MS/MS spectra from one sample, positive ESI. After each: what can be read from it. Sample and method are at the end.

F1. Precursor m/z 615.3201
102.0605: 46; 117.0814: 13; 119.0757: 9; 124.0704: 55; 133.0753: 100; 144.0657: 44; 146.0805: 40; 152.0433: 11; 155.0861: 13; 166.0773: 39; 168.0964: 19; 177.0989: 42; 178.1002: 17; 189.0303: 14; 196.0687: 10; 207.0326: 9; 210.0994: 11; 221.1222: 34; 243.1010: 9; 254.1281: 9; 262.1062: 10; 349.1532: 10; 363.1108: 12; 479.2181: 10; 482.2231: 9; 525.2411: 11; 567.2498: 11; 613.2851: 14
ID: Fragments with one fitting formula: 155.0861 C12H11+, 146.0805 C6H12NO3+. No formula scored well. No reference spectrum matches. Observed at 3.2 min.

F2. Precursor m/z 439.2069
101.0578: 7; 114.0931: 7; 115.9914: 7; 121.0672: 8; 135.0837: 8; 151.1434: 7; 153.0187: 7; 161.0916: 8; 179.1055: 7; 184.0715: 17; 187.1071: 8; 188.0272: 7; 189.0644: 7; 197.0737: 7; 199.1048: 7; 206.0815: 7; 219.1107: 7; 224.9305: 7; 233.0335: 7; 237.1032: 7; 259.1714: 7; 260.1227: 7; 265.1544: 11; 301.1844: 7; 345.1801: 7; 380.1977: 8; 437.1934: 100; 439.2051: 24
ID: Fragments with one fitting formula: 161.0916 C6H13N2O3+, 114.0931 C6H12NO+. No formula scored well. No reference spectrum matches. Observed at 4.6 min.

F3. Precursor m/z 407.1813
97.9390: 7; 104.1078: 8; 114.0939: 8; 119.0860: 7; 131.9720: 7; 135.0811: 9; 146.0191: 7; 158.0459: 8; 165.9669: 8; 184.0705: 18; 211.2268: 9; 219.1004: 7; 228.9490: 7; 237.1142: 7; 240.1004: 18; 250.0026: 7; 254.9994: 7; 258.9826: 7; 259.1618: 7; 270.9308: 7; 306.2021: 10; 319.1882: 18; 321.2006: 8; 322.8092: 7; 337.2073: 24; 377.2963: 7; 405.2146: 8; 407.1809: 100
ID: Fragments with one fitting formula: 119.0860 C9H11+, 104.1078 C5H14NO+. No formula scored well. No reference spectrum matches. Observed at 5.5 min.

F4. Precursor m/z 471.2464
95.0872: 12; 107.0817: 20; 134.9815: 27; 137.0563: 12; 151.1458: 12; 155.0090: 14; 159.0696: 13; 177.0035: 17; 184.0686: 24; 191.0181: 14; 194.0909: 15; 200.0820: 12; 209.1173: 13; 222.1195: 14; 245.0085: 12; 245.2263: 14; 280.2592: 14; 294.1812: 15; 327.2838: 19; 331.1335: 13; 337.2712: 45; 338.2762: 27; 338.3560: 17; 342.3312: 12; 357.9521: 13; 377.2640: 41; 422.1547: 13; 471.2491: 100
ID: Fragments with one fitting formula: 95.0872 C7H11+. No formula scored well. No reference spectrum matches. Observed at 6.4 min.

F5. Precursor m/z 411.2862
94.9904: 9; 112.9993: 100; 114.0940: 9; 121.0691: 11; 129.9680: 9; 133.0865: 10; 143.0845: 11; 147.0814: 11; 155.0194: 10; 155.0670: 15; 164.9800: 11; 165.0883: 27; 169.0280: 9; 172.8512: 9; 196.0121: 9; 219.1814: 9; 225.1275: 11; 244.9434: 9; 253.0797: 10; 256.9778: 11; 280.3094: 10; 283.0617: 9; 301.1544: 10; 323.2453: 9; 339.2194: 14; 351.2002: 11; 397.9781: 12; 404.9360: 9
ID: Ion formula probably C20H44O6P+. Observed at 7.1 min.

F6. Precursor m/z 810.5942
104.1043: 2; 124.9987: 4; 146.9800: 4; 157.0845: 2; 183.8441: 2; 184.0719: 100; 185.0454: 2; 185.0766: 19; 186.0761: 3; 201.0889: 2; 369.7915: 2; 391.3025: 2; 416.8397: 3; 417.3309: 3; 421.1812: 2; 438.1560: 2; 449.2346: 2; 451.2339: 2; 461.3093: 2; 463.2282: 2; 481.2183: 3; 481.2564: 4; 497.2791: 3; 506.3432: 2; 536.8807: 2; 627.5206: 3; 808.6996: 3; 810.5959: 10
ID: Ion formula probably C46H85NO8P+. Class: Glycerophospholipids. This scan alone may not settle the call. Observed at 8.5 min.
Fragment ions: m/z 810.5959 C46H85NO8P+ (precursor); m/z 124.9987 C2H6O4P+

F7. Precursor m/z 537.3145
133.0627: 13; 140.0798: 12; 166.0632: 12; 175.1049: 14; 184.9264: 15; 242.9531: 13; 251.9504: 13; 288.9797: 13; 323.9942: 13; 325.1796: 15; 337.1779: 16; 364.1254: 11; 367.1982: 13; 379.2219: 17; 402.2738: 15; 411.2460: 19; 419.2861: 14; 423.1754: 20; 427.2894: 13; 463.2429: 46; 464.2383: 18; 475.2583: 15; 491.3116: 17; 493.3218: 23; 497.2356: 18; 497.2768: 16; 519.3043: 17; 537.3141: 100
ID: Precursor loses H2O to 519.3043, CH2O2 to 491.3116. No formula scored well. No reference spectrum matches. Observed at 8.5 min.

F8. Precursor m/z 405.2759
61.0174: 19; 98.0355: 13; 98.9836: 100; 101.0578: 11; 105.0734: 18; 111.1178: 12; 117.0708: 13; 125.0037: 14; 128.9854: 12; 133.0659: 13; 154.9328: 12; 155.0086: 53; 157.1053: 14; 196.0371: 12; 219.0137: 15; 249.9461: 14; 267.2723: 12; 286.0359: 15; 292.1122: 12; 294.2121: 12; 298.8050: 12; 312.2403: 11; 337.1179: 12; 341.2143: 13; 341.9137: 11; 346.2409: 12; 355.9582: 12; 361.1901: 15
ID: Ion formula probably C21H42O5P+. Some main peaks are unassigned, so the spectrum may be mixed. Observed at 8.8 min.

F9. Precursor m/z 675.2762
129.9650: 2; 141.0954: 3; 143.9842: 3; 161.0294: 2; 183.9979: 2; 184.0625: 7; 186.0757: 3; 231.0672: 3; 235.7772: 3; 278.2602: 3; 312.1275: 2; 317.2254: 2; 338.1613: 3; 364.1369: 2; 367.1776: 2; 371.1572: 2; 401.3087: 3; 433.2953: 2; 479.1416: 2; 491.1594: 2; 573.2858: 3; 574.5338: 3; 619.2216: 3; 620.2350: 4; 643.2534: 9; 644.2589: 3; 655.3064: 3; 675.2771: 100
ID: Precursor loses CH4O to 643.2534. No formula scored well. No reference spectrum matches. Observed at 10.4 min.

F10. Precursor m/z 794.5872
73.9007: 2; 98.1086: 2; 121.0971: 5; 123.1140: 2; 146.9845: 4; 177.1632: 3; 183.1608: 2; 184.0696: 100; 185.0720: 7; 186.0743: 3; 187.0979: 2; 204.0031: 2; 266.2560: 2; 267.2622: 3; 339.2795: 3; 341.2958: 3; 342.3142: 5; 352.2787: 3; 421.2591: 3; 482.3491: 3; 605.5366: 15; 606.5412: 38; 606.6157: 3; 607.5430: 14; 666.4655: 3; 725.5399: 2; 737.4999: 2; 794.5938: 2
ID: Ion formula probably C42H85NO10P+. Observed at 10.9 min.

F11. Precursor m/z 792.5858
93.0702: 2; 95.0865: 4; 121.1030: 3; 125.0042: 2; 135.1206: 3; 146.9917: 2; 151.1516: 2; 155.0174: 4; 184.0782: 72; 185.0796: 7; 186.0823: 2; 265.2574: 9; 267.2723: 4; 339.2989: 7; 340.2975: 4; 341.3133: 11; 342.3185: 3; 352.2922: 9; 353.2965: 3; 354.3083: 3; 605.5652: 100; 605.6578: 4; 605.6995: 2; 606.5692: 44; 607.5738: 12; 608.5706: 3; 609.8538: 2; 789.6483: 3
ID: Ion formula probably C46H83NO7P+. This ion alone may not settle the call. Observed at 11.2 min.

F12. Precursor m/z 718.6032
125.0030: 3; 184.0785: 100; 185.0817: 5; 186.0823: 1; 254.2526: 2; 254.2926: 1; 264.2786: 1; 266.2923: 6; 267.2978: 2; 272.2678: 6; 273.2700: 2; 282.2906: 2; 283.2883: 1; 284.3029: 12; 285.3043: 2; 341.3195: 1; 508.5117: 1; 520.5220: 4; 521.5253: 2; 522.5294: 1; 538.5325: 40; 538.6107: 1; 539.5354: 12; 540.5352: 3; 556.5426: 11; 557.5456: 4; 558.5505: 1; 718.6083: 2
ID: Ion formula probably C44H80NO6+. This scan alone may not settle the call. Some main peaks are unassigned, so the spectrum may be mixed. Observed at 11.3 min.

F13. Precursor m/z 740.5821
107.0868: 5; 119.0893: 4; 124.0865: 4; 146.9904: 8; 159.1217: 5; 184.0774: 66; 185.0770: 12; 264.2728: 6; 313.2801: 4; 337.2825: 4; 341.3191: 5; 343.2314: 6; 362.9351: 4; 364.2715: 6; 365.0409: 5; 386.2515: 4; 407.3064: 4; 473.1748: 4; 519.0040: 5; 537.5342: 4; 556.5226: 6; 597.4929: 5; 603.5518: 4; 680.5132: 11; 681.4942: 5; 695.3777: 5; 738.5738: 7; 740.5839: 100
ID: Fragments with one fitting formula: 107.0868 C8H11+. No formula scored well. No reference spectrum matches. Observed at 11.3 min.

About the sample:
Organism or sample type: Homo sapiens
MS platform: maXis
Material: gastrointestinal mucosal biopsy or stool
Method: organic extract, maXis
Study: Human dataset
Accession: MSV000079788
